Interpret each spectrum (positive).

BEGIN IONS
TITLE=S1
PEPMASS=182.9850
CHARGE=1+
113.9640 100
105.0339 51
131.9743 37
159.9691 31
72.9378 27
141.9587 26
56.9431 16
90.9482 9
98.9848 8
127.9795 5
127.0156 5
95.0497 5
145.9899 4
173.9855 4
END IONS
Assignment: Reads as inorganic or metal-containing ion. Estimated probability 0.80. RT 1.1 min.

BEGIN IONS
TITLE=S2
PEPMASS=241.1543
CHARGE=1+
241.1547 100 C12H21N2O3+ precursor
58.0659 11 C3H8N+
84.0813 8 C5H10N+
196.0964 4 C10H14NO3+
189.0399 3
166.0723 3
85.0288 2 C4H5O2+
70.0658 2 C4H8N+
88.0398 2 C3H6NO2+
128.1072 2 C7H14NO+
95.0858 2 C7H11+
69.0705 2 C5H9+
57.0707 1 C4H9+
200.9715 1
END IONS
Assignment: Tentatively Ethamivan, CCN(CC)C(=O)c1ccc(O)c(OC)c1 (C12H17NO3, [M+NH4]+). Estimated probability 0.66. RT 1.1 min.
Candidates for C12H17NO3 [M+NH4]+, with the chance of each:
  66% Ethamivan, CCN(CC)C(=O)c1ccc(O)c(OC)c1
  34% other

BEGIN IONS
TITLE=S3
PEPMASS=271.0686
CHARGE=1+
124.0395 100 C6H6NO2+
173.0921 18 C7H13N2O3+
271.0688 12 C7H16N2O7P+ precursor
85.0290 11 C4H5O2+
127.0868 11 C6H11N2O+
142.0264 10 C2H9NO4P+
71.0498 10 C4H7O+
125.0431 8
110.0601 5 C6H8NO+
156.0650 4
247.9613 4
219.9668 3
113.9638 3
129.0550 3
END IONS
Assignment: Likely formula C7H15N2O7P ([M+H]+, ion C7H16N2O7P+). Class: Carboxylic acids and derivatives. This scan alone may not settle the call. Estimated probability 0.91. RT 1.1 min.
Candidates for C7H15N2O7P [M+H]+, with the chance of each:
  16% NC(CCC(=O)NCCOP(=O)(O)O)C(=O)O (in silico)
  3% NC(=O)CCC(NCCOP(=O)(O)O)C(=O)O (in silico)
  81% other

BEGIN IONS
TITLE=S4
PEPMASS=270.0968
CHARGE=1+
124.0394 100 C6H6NO2+
173.0922 30
136.0618 17
142.0264 16 C6H6O4+•
127.0867 15
137.0661 12
71.0498 10 C4H7O+
85.0290 10 C4H5O2+
110.0601 8 C6H8NO+
156.0653 5 C7H10NO3+
84.0450 2
254.0423 2
129.0549 2
208.0371 2
END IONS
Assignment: Best ion formula, uncertain: C12H16NO6+. Estimated probability 0.74. RT 1.2 min.

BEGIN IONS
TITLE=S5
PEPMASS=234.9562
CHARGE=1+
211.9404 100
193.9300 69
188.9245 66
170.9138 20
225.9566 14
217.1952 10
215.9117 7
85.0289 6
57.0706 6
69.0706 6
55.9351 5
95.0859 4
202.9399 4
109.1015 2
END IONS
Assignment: Reads as inorganic or metal-containing ion. Estimated probability 0.80. RT 1.2 min.

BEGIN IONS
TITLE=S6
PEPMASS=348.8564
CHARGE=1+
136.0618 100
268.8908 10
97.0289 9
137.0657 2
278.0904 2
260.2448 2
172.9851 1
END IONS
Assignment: Reads as inorganic or metal-containing ion. Estimated probability 0.80. RT 1.3 min.

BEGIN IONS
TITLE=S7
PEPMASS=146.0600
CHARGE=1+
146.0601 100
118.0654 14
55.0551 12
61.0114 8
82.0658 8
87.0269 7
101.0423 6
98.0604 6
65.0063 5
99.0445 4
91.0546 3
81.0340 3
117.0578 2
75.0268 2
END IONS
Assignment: Best ion formula, uncertain: C9H8NO+. RT 1.4 min.

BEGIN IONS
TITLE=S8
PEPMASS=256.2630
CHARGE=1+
256.2632 100 C16H34NO+ precursor
57.0707 10 C4H9+
88.0762 7 C4H10NO+
102.0919 3 C5H12NO+
71.0862 3 C5H11+
69.0705 3 C5H9+
74.0606 3 C3H8NO+
55.0549 2 C4H7+
81.0704 2 C6H9+
95.0859 2 C7H11+
83.0859 2 C6H11+
85.1017 1 C6H13+
67.0549 1 C5H7+
109.1012 1 C8H13+
END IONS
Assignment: Likely Palmitamide, CCCCCCCCCCCCCCCC(N)=O or a close isomer (C16H33NO, [M+H]+). Class: Fatty Acyls. Estimated probability 0.86. RT 1.4 min.
Candidates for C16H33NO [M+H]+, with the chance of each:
  42% Palmitamide, CCCCCCCCCCCCCCCC(N)=O
  58% other

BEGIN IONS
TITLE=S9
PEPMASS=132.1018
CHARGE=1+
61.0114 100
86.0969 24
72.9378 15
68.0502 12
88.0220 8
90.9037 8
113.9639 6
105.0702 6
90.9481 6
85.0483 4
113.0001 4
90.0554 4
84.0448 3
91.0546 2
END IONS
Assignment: Likely formula C6H13NO2 ([M+H]+, ion C6H14NO2+). Much of the strong signal is not assigned to this ion. RT 1.4 min.

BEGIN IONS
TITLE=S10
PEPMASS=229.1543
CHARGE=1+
229.1546 100 C11H21N2O3+ precursor
70.0658 19 C4H8N+
142.0862 17 C7H12NO2+
60.0816 4 C3H10N+
144.9612 3
58.0660 3 C3H8N+
205.9275 3
187.9168 2
116.9663 2
114.0550 2 C5H8NO2+
114.0915 2 C6H12NO+
124.0758 2 C7H10NO+
57.0706 1 C4H9+
67.0548 1
END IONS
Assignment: Tentatively Tmap, CC(C(=O)N1CCCC1C(=O)[O-])[N+](C)(C)C (C11H21N2O3, [M]+). Class: Carboxylic acids and derivatives. Estimated probability 0.67. RT 1.5 min.
Candidates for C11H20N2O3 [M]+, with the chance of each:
  67% Tmap, CC(C(=O)N1CCCC1C(=O)[O-])[N+](C)(C)C
  33% other

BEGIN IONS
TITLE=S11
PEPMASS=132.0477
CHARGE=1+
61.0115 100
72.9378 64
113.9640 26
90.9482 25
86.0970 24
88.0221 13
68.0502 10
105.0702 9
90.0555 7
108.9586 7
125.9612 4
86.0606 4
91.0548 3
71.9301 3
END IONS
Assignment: Best ion formula, uncertain: C5H10NOS+. The call may need more than this one scan. Much of the strong signal is not assigned to this ion. RT 1.7 min.

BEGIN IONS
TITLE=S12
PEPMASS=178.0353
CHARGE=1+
114.0375 100 C5H8NS+ from *CCCCN=C=S
71.9910 26 C2H2NS+
128.9509 23
146.9613 22
55.0551 22 C4H7+
55.9353 17
114.9566 16
119.0529 13 C5H11OS+ from *CCCC[S+](C)[O-]
132.9670 13
121.1013 12
148.9771 10
153.9560 10
72.9378 9
135.9453 8
END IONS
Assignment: Likely sulforaphane, C[S+]([O-])CCCCN=C=S (C6H11NOS2, [M+H]+). Estimated probability 0.73. RT 1.7 min.
Candidates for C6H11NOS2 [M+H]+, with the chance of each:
  73% sulforaphane, C[S+]([O-])CCCCN=C=S
  27% other

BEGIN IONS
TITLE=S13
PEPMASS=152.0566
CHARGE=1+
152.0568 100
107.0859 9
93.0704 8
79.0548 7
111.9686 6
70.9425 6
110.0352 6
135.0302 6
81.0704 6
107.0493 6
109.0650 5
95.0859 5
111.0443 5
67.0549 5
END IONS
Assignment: Best ion formula, uncertain: C5H6N5O+. This scan alone may not settle the call. RT 1.8 min.

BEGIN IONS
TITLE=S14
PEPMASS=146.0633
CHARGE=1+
55.0551 100 C4H7+
128.9509 91
82.0657 69 C5H8N+
87.0268 62 C4H7S+
146.0632 61 C6H12NOS+ precursor
61.0114 61 C2H5S+
101.0424 57 C5H9S+
98.0605 40 C5H8NO+
65.0063 36 CH5OS+
99.0445 30
55.9352 23
81.0341 21 C5H5O+
129.0372 18 C6H9OS+
75.0270 15 C3H7S+
END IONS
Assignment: Tentatively 5-methylsulfinylpentyl nitrile, C[S+]([O-])CCCCC#N or a related isomer (C6H11NOS, [M+H]+). Estimated probability 0.50. RT 1.8 min.
Candidates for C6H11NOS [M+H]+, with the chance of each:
  24% 5-methylsulfinylpentyl nitrile, C[S+]([O-])CCCCC#N
  3% CSCCCCC#[N+][O-] (in silico)
  73% other

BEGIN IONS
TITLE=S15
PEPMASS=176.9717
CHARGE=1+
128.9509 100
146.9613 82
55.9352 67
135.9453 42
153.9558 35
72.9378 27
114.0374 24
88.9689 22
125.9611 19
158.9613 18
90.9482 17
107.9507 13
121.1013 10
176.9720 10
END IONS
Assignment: Reads as inorganic or metal-containing ion. Estimated probability 0.80. RT 1.8 min.

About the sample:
Run type: pooled QC
Study: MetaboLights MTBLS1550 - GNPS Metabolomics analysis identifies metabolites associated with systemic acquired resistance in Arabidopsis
Tags: GNPS Metabolomics MetaboLights
